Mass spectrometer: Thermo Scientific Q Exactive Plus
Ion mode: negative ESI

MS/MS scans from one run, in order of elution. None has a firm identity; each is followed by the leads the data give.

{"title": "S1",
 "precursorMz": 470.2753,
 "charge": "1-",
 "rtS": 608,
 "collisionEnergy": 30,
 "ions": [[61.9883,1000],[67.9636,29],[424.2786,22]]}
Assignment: Best ion formula, uncertain: C24H40NO8-. A better scan would help confirm this.

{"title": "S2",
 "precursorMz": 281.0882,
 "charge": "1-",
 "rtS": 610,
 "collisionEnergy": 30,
 "ions": [[172.0308,96],[217.0723,272,"C9H13O6- loss of CH2O2 + H2O"],[235.0825,1000,"C9H15O7- loss of CH2O2"],[237.1138,119],[262.2437,96]]}
Assignment: Best ion formula, uncertain: C10H17O9-. A better scan would help confirm this.

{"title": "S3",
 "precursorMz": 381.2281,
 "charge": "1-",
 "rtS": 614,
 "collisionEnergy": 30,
 "ions": [[56.9407,6],[72.9928,18,"C2HO3-"],[75.0086,128,"C2H3O3-"],[80.9796,6],[95.9811,7],[180.0271,7],[204.9112,6],[222.2721,7],[227.7959,8],[298.8677,6],[381.2278,1000,"precursor"]]}
Assignment: Best ion formula, uncertain: C21H33O6-.

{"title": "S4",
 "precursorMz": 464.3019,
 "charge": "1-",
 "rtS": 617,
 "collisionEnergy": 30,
 "ions": [[61.9880,20],[74.0247,849,"C2H4NO2-"],[96.9597,32],[116.0351,611,"C4H6NO3-"],[464.3012,1000,"precursor"]]}
Assignment: Ion C26H42NO6-, likely [M-H]- of C26H43NO6; structure open. Class: Steroids and steroid derivatives.
Ranked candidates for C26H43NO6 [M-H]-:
  CC(C(O)CC(=O)NCC(=O)O)C1CCC2C3C(O)CC4CC(O)CCC4(C)C3CCC12C (in silico), p=0.11
  something else, p=0.89

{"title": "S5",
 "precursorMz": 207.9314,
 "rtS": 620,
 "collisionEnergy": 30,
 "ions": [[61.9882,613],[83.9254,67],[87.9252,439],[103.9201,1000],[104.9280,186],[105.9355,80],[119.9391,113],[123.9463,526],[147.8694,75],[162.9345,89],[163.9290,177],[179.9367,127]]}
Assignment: Likely inorganic or metal-containing ion.

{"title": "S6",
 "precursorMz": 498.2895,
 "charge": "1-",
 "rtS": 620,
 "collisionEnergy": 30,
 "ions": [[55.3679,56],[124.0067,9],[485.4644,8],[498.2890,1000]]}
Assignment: Best ion formula, uncertain: C26H44NO6S-. A better scan would help confirm this.

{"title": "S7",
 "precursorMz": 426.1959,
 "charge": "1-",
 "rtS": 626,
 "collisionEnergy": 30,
 "ions": [[61.9883,17],[68.0660,34],[79.9574,17],[106.9809,11,"C2H3O3S-"],[198.1687,7],[262.0839,14],[262.1117,250,"C11H20NO4S- loss of C10H12O2"],[263.1166,9],[422.0438,8],[426.1954,1000,"precursor"]]}
Assignment: Best ion formula, uncertain: C21H32NO6S-.

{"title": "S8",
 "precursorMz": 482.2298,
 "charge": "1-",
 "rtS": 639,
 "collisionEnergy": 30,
 "ions": [[120.0817,142,"C8H10N-"],[124.0765,112,"C7H10NO-"],[136.0766,67,"C8H10NO-"],[148.0768,334,"C9H10NO-"],[164.0719,45,"C9H10NO2-"],[180.0659,178,"C9H10NO3-"],[257.1668,131],[269.1657,91,"C17H21N2O-"],[270.1711,41],[289.1570,41],[295.1451,38,"C18H19N2O2- loss of C8H13NO4"],[313.1565,155,"C18H21N2O3- loss of C8H11NO3"],[357.1448,62,"C19H21N2O5- loss of C7H11NO"],[482.2296,1000,"precursor"]]}
Assignment: Best ion formula, uncertain: C26H32N3O6-.

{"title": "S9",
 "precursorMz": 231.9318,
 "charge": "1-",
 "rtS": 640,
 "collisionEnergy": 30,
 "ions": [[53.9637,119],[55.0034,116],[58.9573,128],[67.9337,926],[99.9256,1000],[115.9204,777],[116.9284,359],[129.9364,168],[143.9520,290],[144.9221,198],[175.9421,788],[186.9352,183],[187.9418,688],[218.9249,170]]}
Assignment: Likely inorganic or metal-containing ion.

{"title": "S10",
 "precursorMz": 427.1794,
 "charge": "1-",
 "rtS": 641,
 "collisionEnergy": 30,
 "ions": [[79.9573,34],[80.9651,99,"HO3S-"],[96.9598,90,"HO4S-"],[238.9891,8],[427.1788,1000,"precursor"]]}
Assignment: Ion C21H31O7S-, likely [M-H]- of C21H32O7S; structure open. Class: Steroids and steroid derivatives.

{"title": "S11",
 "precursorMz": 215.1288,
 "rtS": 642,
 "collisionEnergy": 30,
 "ions": [[61.9881,46],[122.8940,208],[131.1498,14],[144.0090,45],[153.1282,301,"C10H17O- loss of CH2O3"],[168.8870,17],[186.8975,256],[197.1182,322,"C11H17O3- loss of H2O"],[215.1287,1000,"precursor"]]}
Assignment: Best ion formula, uncertain: C11H19O4-. Class: Fatty Acyls. A better scan would help confirm this.

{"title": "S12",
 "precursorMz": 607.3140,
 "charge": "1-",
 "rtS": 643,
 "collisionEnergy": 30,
 "ions": [[59.0138,22],[108.0454,22],[124.0766,275,"C7H10NO-"],[136.0766,1000,"C8H10NO-"],[137.0798,30],[168.0665,279,"C8H10NO3-"],[180.0664,221,"C9H10NO3-"],[245.1295,24],[257.1655,72,"C16H21N2O-"],[304.1436,37],[305.1505,646,"C16H21N2O4-"],[306.1544,41],[607.3148,133,"precursor"]]}
Assignment: Ion C33H43N4O7-, likely [M-H]- of C33H44N4O7; structure open.

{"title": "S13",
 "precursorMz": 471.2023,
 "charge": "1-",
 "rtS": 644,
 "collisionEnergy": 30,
 "ions": [[57.0344,56,"C3H5O-"],[66.9053,29],[95.0498,86,"C6H7O-"],[96.9598,54],[115.9288,24],[153.0919,401,"C9H13O2-"],[243.1027,210,"C15H15O3-"],[297.1495,36,"C19H21O3- loss of C7H10O5"],[339.1598,36,"C21H23O4- loss of C5H8O4"],[397.1998,108],[441.1876,178],[471.1999,1000,"precursor"]]}
Assignment: Best ion formula, uncertain: C26H31O8-.

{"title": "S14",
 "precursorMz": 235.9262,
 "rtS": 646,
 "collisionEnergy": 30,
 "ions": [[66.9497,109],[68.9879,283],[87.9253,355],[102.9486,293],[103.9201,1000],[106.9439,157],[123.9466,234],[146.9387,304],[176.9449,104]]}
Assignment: Likely inorganic or metal-containing ion.

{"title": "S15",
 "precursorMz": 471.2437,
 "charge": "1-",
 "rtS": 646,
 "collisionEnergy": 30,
 "ions": [[96.9599,411,"HO4S-"],[153.0918,15],[190.1677,8],[243.1027,13],[423.2765,9],[425.2808,83],[471.2419,1000,"precursor"]]}
Assignment: Tentatively Ursodeoxycholic acid 3-sulfate, CC(CCC(=O)O)C1CCC2C3C(O)CC4CC(OS(=O)(=O)O)CCC4(C)C3CCC12C or a related isomer (C24H40O7S, [M-H]-). Class: Steroids and steroid derivatives.
Ranked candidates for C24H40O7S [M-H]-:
  3-Ketopetromyzonol sulfate, CC(CCCOS(=O)(=O)O)C1CCC2C3C(O)CC4CC(=O)CCC4(C)C3CC(O)C12C, p=0.11
  CC(CCC(=O)O)C1CCC2C3CCC4CC(OS(=O)(=O)O)CCC4(C)C3CC(O)C12C, p=0.09
  Ursodeoxycholic acid 3-sulfate, CC(CCC(=O)O)C1CCC2C3C(O)CC4CC(OS(=O)(=O)O)CCC4(C)C3CCC12C, p=0.09
  deoxycholic acid 12-sulfate, CC(CCC(=O)O)C1CCC2C3CCC4CC(O)CCC4(C)C3CC(OS(=O)(=O)O)C12C, p=0.07
  something else, p=0.64

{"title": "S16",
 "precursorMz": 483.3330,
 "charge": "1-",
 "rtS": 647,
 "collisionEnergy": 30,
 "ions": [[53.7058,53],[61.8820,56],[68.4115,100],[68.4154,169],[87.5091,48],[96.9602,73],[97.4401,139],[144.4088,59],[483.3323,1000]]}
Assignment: Best ion formula, uncertain: C27H47O7-. A better scan would help confirm this.

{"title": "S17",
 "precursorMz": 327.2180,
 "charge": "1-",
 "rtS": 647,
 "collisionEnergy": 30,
 "ions": [[68.0103,205],[85.0295,44,"C4H5O2-"],[102.9484,54],[137.0966,42,"C9H13O- loss of C9H18O4"],[146.9384,66],[171.1024,115,"C9H15O3- loss of C9H16O2"],[183.0118,38],[183.1386,44,"C11H19O2- loss of C7H12O3"],[190.9285,72],[211.1344,150,"C12H19O3- loss of C6H12O2"],[229.1445,116,"C12H21O4- loss of C6H10O"],[239.1279,54,"C13H19O4- loss of C5H12O"],[291.1958,48,"C18H27O3- loss of 2 H2O"],[327.2180,1000,"precursor"]]}
Assignment: Ion formula C18H31O5-; adduct and structure open. Class: Fatty Acyls.

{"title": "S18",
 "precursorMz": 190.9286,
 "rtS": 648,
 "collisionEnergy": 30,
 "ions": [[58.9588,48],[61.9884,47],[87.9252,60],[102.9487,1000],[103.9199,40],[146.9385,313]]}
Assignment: Likely inorganic or metal-containing ion.

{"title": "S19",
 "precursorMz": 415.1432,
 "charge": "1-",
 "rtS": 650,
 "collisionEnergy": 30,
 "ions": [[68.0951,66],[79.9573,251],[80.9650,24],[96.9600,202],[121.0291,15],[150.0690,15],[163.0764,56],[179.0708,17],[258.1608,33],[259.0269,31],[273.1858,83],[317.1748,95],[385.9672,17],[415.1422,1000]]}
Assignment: Formula candidates: C19H27O8S- (67% of fragment height). If right, neutral C19H28O8S, [M-H]-. Under C19H27O8S-: fragments: 317.1748 C19H25O4-, 273.1858 C18H25O2-, 179.0708 C10H11O3-, 163.0764 C10H11O2-, 121.0291 C7H5O2-, 96.9600 HO4S-, 80.9650 HO3S-.

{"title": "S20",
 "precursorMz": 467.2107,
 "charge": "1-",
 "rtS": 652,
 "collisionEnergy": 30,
 "ions": [[51.9145,57],[61.9882,22],[67.9671,90],[96.9598,397,"HO4S-"],[115.8954,12],[292.0315,14],[315.1047,14],[421.2596,52],[467.2102,1000,"precursor"]]}
Assignment: Best ion formula, uncertain: C24H35O7S-. Another ion of the same compound would help confirm this.

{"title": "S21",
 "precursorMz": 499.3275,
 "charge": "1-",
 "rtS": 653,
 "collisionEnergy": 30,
 "ions": [[67.9045,175],[79.0463,38],[96.9597,51],[163.0262,44],[328.3546,42],[453.3209,1000,"C26H45O6- loss of CH2O2"],[453.5423,44],[454.3257,100],[499.3253,138,"precursor"]]}
Assignment: Best ion formula, uncertain: C27H47O8-.

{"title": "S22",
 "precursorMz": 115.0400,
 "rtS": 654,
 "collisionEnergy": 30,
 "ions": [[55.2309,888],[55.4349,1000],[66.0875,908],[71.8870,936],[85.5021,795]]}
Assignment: Ion formula C5H7O3-; adduct and structure open. A better scan would help confirm this. Some main peaks are unassigned, so the spectrum may be mixed.

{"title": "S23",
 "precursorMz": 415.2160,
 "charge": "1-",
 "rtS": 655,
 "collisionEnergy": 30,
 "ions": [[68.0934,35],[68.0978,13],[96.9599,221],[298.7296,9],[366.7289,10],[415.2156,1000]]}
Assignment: Formula candidates: C21H35O6S- (49% of fragment height). If right, neutral C21H36O6S, [M-H]-.

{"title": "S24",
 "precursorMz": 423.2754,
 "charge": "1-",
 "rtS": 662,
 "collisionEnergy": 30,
 "ions": [[68.1860,18],[97.4388,11],[359.2579,35,"C23H35O3- loss of CH2O2 + H2O"],[377.2683,9,"C23H37O4- loss of CH2O2"],[423.2749,1000,"precursor"]]}
Assignment: Ion formula C24H39O6-; adduct and structure open. Class: Steroids and steroid derivatives.

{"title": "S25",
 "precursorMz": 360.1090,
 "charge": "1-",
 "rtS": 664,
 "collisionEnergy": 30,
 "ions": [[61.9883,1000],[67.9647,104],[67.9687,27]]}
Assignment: Best ion formula, uncertain: C18H18NO7-.

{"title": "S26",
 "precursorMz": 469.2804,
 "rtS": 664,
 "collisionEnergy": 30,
 "ions": [[61.9884,114],[96.9599,743],[423.2747,1000,"C24H39O6- loss of CH2O2"],[424.2788,100]]}
Assignment: Best ion formula, uncertain: C25H41O8-. Class: Steroids and steroid derivatives. The spectrum may be mixed.

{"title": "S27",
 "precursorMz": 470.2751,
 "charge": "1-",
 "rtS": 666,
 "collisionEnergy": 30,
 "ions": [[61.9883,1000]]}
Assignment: Best ion formula, uncertain: C24H40NO8-. A better scan would help confirm this.

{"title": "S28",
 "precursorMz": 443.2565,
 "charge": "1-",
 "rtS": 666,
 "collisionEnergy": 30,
 "ions": [[407.2798,1000,"C24H39O5- loss of HCl"],[408.2814,97],[443.2570,895,"precursor"]]}
Assignment: [M+Cl]- of C24H40O5; best candidate, uncertain: cholic acid, CC(CCC(=O)O)C1CCC2C3C(O)CC4CC(O)CCC4(C)C3CC(O)C12C.
Ranked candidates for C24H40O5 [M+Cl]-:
  cholic acid, CC(CCC(=O)O)C1CCC2C3C(O)CC4CC(O)CCC4(C)C3CC(O)C12C, p=0.60
  Muricholic acid, CC(CCC(=O)O)C1CCC2C3C(O)C(O)C4CC(O)CCC4(C)C3CCC12C, p=0.08
  1,3,12-Trihydroxycholan-24-oic acid, CC(CCC(=O)O)C1CCC2C3CCC4CC(O)CC(O)C4(C)C3CC(O)C12C, p=0.07
  something else, p=0.25

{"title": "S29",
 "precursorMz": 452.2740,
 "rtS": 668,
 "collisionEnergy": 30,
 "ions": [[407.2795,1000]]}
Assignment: Ion formula C25H39O7-; adduct and structure open. The selected precursor is its M+1 isotope peak.
